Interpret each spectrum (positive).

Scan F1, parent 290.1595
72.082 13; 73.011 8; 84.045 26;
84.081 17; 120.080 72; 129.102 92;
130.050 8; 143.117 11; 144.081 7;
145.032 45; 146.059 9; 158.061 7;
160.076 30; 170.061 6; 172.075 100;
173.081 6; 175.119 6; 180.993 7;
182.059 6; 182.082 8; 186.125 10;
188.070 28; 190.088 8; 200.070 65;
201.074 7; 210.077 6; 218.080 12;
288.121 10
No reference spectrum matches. Formula: undetermined. By mass alone: 84.081 C5H10N+, 84.045 C4H6NO+, 72.082 C4H10N+. RT 58 s.

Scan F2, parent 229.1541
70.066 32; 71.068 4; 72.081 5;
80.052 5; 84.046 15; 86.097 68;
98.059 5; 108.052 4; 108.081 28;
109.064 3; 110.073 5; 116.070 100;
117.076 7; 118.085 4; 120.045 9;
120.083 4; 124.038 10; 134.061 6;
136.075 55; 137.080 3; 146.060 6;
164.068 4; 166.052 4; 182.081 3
Tentatively H-Ile-Pro-OH, CCC(C)C(N)C(=O)N1CCCC1C(=O)O or a related isomer (C11H20N2O3, [M+H]+). Likely class: Carboxylic acids and derivatives. RT 59 s.
Chance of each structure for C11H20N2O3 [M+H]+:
H-Ile-Pro-OH, CCC(C)C(N)C(=O)N1CCCC1C(=O)O: 0.21
Leucylproline, CC(C)CC(N)C(=O)N1CCCC1C(=O)O: 0.17
none of these: 0.62
Peak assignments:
136.075 C8H10NO+ (loss of C3H11NO2)
134.061 C8H8NO+ (loss of C3H13NO2)
124.038 C6H6NO2+ (loss of C5H15NO)
120.045 C7H6NO+ (loss of C4H15NO2)
118.085 C5H12NO2+ (loss of C6H9NO)
116.070 C5H10NO2+ (loss of C6H11NO)
108.081 C7H10N+ (loss of C4H11NO3)
98.059 C5H8NO+ (loss of C6H13NO2)
86.097 C5H12N+ (loss of C6H9NO3)
84.046 C4H6NO+ (loss of C7H15NO2)
72.081 C4H10N+ (loss of C7H11NO3)
70.066 C4H8N+ (loss of C7H13NO3)

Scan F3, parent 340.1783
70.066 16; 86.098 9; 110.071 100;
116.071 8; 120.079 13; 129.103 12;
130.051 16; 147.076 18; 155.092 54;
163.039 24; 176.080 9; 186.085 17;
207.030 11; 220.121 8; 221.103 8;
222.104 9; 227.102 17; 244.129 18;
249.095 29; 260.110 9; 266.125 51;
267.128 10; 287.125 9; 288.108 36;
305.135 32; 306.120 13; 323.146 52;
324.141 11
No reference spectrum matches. Formula: undetermined. By mass alone: 116.071 C5H10NO2+, 86.098 C5H12N+, 70.066 C4H8N+. RT 60 s.

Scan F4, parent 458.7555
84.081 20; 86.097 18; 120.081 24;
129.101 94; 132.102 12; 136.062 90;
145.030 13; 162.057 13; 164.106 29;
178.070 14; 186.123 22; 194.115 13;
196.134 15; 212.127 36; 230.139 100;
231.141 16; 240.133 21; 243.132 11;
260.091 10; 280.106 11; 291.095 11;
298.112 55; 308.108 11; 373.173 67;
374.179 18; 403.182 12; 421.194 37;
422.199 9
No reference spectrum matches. Formula: undetermined. By mass alone: 86.097 C5H12N+, 84.081 C5H10N+. RT 63 s.

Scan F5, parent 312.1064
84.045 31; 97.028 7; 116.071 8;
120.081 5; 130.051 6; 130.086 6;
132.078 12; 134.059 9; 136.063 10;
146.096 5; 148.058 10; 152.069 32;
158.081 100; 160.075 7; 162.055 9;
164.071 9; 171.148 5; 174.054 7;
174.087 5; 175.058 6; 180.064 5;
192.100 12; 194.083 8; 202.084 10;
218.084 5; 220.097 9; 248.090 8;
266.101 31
Ion C14H18NO7+, likely [M+H]+ of C14H17NO7; structure open. RT 71 s.
Peak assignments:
266.101 C13H16NO5+ (loss of CH2O2)
248.090 C13H14NO4+ (loss of CH2O2 + H2O)
220.097 C12H14NO3+ (loss of C2H4O4)
202.084 C12H12NO2+ (loss of C2H6O5)
194.083 C10H12NO3+ (loss of C4H6O4)
192.100 C11H14NO2+ (loss of C3H4O5)
180.064 C9H10NO3+ (loss of C5H8O4)
175.058 C7H11O5+ (loss of C7H7NO2)
174.054 C10H8NO2+ (loss of C4H10O5)
164.071 C9H10NO2+ (loss of C5H8O5)
162.055 C9H8NO2+ (loss of C5H10O5)
160.075 C10H10NO+ (loss of C4H8O6)
158.081 C7H12NO3+ (loss of C7H6O4)
152.069 C8H10NO2+ (loss of C6H8O5)
146.096 C10H12N+ (loss of C4H6O7)
134.059 C8H8NO+ (loss of C6H10O6)
130.086 C6H12NO2+ (loss of C8H6O5)
130.051 C5H8NO3+ (loss of C9H10O4)
120.081 C8H10N+ (loss of C6H8O7)
116.071 C5H10NO2+ (loss of C9H8O5)
97.028 C5H5O2+
84.045 C4H6NO+

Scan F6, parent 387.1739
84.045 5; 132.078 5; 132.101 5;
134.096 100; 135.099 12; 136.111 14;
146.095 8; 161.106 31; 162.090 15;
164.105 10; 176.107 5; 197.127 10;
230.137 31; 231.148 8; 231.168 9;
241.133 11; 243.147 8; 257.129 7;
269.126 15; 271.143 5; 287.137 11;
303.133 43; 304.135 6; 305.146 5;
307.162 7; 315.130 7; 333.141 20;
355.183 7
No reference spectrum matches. Candidate ion formulas, none certain: C17H27N2O8+, score 0.13. Neutral losses: 3 H2O to 333.141. By mass alone: 84.045 C4H6NO+. RT 74 s.

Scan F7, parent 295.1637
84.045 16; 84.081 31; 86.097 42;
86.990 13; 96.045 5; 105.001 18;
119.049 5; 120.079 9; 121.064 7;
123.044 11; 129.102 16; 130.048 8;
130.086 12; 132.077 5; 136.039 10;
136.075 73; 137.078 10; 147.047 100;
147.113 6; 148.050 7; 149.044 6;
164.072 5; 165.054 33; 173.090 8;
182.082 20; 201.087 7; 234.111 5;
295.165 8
The ion is C15H23N2O4+. RT 76 s.
Peak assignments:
295.165 precursor
234.111 C13H16NO3+ (loss of C2H7NO)
201.087 C8H13N2O4+ (loss of C7H10)
182.082 C9H12NO3+ (loss of C6H11NO)
173.090 C7H13N2O3+ (loss of C8H10O)
165.054 C9H9O3+ (loss of C6H14N2O)
147.113 C6H15N2O2+ (loss of C9H8O2)
136.075 C8H10NO+ (loss of C7H13NO3)
136.039 C7H6NO2+ (loss of C8H17NO2)
130.086 C6H12NO2+ (loss of C9H11NO2)
130.048 C5H8NO3+ (loss of C10H15NO)
129.102 C6H13N2O+ (loss of C9H10O3)
123.044 C7H7O2+ (loss of C8H16N2O2)
121.064 C8H9O+ (loss of C7H14N2O3)
119.049 C8H7O+ (loss of C7H16N2O3)
96.045 C5H6NO+ (loss of C10H17NO3)
86.097 C5H12N+
84.081 C5H10N+
84.045 C4H6NO+

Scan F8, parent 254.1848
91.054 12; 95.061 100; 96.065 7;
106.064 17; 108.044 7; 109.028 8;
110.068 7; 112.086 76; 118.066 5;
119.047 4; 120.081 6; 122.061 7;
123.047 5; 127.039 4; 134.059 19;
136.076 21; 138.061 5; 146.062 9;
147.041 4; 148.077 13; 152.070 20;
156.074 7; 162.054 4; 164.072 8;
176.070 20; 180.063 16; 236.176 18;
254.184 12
Ion C13H24N3O2+, likely [M+H]+ of C13H23N3O2; structure open. A better scan would help confirm this. RT 76 s.
Chance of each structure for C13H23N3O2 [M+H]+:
CCCCCC(O)CC(=O)NCCc1cnc[nH]1 (in silico): 0.11
none of these: 0.89
Peak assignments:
254.184 precursor
236.176 C13H22N3O+ (loss of H2O)
152.070 C8H10NO2+ (loss of C5H14N2)
136.076 C8H10NO+ (loss of C5H14N2O)
134.059 C8H8NO+ (loss of C5H16N2O)
122.061 C7H8NO+ (loss of C6H16N2O)
120.081 C8H10N+ (loss of C5H14N2O2)
118.066 C8H8N+ (loss of C5H16N2O2)
112.086 C5H10N3+ (loss of C8H14O2)
109.028 C6H5O2+ (loss of C7H19N3)
108.044 C6H6NO+ (loss of C7H18N2O)
106.064 C7H8N+ (loss of C6H16N2O2)
95.061 C5H7N2+ (loss of C8H17NO2)
91.054 C7H7+ (loss of C6H17N3O2)

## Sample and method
Source given for the study: food metagenome
Mass spectrometer: maXis
Extract: ethanol-water
Method: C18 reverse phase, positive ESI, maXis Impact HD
Material: food
Title: GFOP - Food - Plate1-26;28
Tags: Food, Global FoodOmics, GFOP, Beverage
